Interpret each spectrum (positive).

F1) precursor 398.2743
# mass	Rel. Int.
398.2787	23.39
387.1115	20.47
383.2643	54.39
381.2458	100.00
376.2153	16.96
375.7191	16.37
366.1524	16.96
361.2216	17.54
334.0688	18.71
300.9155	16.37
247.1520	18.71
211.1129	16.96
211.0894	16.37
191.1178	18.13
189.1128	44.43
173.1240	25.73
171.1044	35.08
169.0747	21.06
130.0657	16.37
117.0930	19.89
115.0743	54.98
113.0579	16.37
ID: Best ion formula, uncertain: C18H40NO8+. Elutes at 171 s.

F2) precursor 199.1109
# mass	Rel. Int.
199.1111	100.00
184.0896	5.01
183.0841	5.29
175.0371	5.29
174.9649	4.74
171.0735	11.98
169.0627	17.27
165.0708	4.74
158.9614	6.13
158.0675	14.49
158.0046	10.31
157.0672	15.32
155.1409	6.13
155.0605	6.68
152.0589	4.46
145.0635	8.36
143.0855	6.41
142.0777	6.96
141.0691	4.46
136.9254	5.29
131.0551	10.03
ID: Best ion formula, uncertain: C14H15O+. Possibly formed in the source. Elutes at 239 s.

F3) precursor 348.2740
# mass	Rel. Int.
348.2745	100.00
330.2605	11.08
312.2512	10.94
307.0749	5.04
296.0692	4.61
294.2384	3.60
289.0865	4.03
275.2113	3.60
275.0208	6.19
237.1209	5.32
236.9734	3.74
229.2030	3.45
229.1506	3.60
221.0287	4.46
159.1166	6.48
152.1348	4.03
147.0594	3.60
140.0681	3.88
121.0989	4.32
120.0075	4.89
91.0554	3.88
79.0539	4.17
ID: By mass alone: 79.0539 C6H7+. Elutes at 153 s.

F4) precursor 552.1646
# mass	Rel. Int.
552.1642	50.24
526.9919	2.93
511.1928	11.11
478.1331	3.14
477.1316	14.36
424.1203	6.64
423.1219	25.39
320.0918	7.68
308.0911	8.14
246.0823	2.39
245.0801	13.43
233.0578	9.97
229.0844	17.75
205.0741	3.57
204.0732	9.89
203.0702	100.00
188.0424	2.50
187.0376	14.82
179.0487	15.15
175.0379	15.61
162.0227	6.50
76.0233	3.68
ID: C24H30N3O10S+; most likely C24H29N3O10S as [M+H]+. No structure assigned. Confidence 0.90. Elutes at 154 s.
Chance of each structure for C24H29N3O10S [M+H]+: CC1(C)Oc2ccc3ccc(=O)oc3c2C(SCC(NC(=O)CCC(N)C(=O)O)C(=O)NCC(=O)O)C1O (in silico) 16% | not listed 84%
Peak formulas, by exact mass: 175.0379 C10H7O3+ | 187.0376 C3H11N2O5S+ | 203.0702 C12H11O3+ | 229.0844 C6H17N2O5S+ | 320.0918 C19H14NO4+ | 423.1219 C19H23N2O7S+ (loss of C5H7NO3) | 424.1203 C23H22NO5S+ (loss of CH8N2O5) | 477.1316 C22H25N2O8S+ (loss of C2H5NO2) | 552.1642 precursor

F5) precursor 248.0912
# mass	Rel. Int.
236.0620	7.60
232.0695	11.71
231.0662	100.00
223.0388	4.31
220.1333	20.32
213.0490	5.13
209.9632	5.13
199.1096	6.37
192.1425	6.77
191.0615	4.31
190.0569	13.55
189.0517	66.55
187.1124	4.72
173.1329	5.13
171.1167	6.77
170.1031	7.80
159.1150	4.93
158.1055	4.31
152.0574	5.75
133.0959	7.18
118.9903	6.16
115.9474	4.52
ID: Best ion formula, uncertain: C13H14NO4+. Another ion of the same compound would help confirm this. Much of the strong signal is not assigned to this ion. Elutes at 178 s.

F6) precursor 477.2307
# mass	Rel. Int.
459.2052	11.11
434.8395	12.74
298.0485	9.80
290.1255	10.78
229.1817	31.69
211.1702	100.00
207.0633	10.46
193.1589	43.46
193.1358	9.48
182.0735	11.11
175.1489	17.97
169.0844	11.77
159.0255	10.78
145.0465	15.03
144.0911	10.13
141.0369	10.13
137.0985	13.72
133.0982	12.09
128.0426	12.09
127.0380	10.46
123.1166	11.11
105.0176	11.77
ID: Best ion formula, uncertain: C22H37O11+. A better scan would help confirm this. Elutes at 157 s.

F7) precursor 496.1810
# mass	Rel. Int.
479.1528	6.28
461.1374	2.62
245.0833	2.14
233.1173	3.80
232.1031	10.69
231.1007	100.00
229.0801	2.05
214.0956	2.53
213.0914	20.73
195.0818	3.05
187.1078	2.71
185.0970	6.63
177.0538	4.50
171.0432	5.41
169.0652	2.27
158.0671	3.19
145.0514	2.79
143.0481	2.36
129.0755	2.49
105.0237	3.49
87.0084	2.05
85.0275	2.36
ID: Best ion formula, uncertain: C23H30NO11+. Confidence 0.63. Elutes at 211 s.
Peak formulas, by exact mass: 171.0432 C11H7O2+ | 177.0538 C10H9O3+ | 213.0914 C14H13O2+ | 231.1007 C14H15O3+ | 479.1528 C23H27O11+ (loss of NH3)

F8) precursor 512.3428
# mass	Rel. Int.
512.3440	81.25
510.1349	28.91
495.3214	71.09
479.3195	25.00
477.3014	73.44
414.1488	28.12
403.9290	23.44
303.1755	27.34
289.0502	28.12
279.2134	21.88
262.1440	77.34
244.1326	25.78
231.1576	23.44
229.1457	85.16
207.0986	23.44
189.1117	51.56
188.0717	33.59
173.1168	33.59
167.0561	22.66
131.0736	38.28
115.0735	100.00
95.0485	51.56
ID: By mass alone: 173.1168 C9H17O3+, 167.0561 C6H7N4O2+. Elutes at 242 s.

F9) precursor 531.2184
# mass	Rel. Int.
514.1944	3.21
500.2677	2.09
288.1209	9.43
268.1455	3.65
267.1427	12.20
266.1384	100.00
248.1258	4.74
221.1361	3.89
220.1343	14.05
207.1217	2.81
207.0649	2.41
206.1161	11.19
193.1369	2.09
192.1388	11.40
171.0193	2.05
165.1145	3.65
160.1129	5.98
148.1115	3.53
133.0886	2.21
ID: Best ion formula, uncertain: C23H35N2O12+. Another ion of the same compound would help confirm this. Confidence 0.69. Elutes at 200 s.
Peak formulas, by exact mass: 192.1388 C12H18NO+ | 266.1384 C14H20NO4+

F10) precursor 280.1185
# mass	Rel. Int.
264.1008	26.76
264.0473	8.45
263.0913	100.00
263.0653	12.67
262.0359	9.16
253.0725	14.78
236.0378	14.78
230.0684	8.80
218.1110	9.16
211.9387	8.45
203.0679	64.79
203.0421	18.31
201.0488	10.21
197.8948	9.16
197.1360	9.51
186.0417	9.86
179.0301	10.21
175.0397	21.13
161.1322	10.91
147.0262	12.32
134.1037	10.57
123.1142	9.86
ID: Best ion formula, uncertain: C14H18NO5+. A better scan would help confirm this. Elutes at 163 s.

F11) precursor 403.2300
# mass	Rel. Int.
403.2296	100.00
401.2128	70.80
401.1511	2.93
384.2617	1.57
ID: Formula candidates: C24H35O3S+ (score 0.24, explains 38%). Elutes at 170 s.

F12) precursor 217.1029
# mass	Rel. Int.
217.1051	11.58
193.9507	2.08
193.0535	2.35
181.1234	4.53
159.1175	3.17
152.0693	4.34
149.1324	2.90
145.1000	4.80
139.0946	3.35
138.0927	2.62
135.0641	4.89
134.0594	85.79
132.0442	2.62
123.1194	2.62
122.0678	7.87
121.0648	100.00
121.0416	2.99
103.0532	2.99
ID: Unassigned. Elutes at 153 s.

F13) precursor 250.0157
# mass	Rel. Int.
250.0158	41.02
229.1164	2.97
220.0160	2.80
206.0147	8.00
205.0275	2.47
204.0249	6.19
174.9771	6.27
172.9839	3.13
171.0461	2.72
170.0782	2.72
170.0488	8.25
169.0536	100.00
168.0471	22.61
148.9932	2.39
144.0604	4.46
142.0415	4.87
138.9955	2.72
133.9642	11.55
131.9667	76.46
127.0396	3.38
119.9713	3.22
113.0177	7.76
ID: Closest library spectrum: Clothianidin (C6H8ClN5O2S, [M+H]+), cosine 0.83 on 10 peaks; too weak to name it. Elutes at 130 s.

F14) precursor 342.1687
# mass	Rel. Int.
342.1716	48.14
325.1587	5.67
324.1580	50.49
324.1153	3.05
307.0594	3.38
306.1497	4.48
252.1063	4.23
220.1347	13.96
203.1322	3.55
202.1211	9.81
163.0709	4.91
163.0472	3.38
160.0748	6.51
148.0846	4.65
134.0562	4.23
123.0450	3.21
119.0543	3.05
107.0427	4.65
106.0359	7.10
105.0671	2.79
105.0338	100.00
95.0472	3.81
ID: Losses from the precursor: H2O to 324.1580. Elutes at 181 s.

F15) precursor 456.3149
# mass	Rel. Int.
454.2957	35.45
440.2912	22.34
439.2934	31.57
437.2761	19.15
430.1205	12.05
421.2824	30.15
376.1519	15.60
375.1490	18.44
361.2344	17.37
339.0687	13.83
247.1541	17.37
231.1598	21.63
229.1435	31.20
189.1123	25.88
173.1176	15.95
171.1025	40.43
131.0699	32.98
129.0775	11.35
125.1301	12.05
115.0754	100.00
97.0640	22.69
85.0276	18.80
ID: By mass alone: 131.0699 C6H11O3+, 115.0754 C6H11O2+. Elutes at 207 s.

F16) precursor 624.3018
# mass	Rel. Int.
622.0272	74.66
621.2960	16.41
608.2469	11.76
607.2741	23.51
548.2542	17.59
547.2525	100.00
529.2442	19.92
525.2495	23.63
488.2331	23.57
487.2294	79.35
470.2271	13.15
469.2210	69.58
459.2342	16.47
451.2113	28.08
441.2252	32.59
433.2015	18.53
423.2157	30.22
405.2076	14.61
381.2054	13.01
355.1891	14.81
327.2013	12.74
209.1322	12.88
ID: Best ion formula, uncertain: C31H46NO12+. Another ion of the same compound would help confirm this. Elutes at 224 s.

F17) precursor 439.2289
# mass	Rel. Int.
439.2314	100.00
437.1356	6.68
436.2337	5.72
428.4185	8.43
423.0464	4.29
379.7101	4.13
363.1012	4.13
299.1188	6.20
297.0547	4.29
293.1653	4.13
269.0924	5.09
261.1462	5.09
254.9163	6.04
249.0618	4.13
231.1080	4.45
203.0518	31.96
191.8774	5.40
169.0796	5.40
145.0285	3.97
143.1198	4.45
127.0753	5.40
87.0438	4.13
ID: By mass alone: 127.0753 C7H11O2+, 87.0438 C4H7O2+. Elutes at 133 s.

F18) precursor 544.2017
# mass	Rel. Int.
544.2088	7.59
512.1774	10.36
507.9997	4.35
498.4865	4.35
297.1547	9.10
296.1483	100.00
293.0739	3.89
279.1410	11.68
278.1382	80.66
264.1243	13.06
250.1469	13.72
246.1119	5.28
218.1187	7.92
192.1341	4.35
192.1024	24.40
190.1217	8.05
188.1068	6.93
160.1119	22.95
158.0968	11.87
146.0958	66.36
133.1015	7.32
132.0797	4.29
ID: Best ion formula, uncertain: C24H34NO13+. Confidence 0.59. Elutes at 180 s.
Peak formulas, by exact mass: 132.0797 C9H10N+ | 133.1015 C10H13+ | 146.0958 C10H12N+ | 158.0968 C11H12N+ | 160.1119 C11H14N+ | 188.1068 C12H14NO+ | 190.1217 C12H16NO+ | 192.1024 C11H14NO2+ | 246.1119 C14H16NO3+ | 278.1382 C15H20NO4+ | 296.1483 C15H22NO5+ | 297.1547 C12H25O8+

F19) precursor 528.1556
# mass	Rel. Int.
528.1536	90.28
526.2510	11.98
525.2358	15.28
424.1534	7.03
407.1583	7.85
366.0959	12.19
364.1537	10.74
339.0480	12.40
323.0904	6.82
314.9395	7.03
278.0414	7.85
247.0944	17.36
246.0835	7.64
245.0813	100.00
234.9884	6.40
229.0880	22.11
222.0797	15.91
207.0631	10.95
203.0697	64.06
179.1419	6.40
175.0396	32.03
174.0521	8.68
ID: Formula candidates: C27H25F3N3O3S+ (score 0.15, explains 87%). Elutes at 129 s.

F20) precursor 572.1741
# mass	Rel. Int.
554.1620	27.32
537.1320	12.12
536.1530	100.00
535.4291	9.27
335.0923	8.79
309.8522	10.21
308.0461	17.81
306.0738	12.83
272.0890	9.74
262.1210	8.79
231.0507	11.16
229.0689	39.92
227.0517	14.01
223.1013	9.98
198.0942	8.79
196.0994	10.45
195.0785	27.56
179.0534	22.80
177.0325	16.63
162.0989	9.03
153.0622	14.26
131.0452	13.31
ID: Best ion formula, uncertain: C26H31NNaO12+. Another ion of the same compound would help confirm this. Confidence 0.62. Elutes at 136 s.
Peak formulas, by exact mass: 195.0785 C12H12NaO+ | 227.0517 C8H12NaO6+ | 231.0507 C10H10NNaO4+• | 272.0890 C13H15NNaO4+ | 306.0738 C16H13NNaO4+ | 554.1620 C26H29NNaO11+ (loss of H2O)

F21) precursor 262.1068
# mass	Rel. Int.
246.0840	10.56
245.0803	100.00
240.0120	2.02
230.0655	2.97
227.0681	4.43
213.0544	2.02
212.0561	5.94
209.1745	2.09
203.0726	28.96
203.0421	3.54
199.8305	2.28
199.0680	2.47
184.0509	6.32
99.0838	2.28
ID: Best ion formula, uncertain: C14H16NO4+. Another ion of the same compound would help confirm this. Confidence 0.66. Elutes at 201 s.
Peak formulas, by exact mass: 245.0803 C14H13O4+ (loss of NH3)

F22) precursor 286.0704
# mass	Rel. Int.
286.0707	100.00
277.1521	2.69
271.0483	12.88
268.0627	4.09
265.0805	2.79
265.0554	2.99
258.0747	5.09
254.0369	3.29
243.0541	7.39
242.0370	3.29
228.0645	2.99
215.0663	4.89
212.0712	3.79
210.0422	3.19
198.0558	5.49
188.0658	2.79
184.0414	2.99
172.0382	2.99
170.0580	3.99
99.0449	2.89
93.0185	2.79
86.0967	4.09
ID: Best ion formula, uncertain: C15H12NO5+. Elutes at 138 s.

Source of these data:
Species: Citrus sinensis
MS platform: maXis 4G
Preparation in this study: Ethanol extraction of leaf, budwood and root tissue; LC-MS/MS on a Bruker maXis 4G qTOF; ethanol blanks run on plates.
Sample metadata: disease rating: 1; strain: Ruby Red scion; material: Roots; extract: ethanol; setting: orchard grove; genotype: rootstock 897 (Cleo x Flying Dragon Trifoliate)
Data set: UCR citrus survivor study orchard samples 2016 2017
